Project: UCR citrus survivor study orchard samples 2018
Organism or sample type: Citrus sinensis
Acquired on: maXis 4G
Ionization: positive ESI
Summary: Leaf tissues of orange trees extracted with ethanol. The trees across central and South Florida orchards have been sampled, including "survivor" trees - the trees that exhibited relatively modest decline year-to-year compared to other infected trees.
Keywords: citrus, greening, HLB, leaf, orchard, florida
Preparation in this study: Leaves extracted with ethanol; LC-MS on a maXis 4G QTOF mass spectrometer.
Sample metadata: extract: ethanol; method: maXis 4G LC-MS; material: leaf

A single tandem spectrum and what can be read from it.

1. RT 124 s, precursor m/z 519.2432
[177.0555,854] C10H9O3+,
[204.0650,679],
[207.1387,662] C13H19O2+,
[213.0764,1000] C10H13O5+,
[223.0973,341] C12H15O4+,
[225.1484,830] C13H21O3+,
[234.1122,306],
[258.1118,969],
[276.1228,863],
[387.2025,416] C19H31O8+
What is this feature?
Tentative composition C24H39O12+. (p = 0.60)
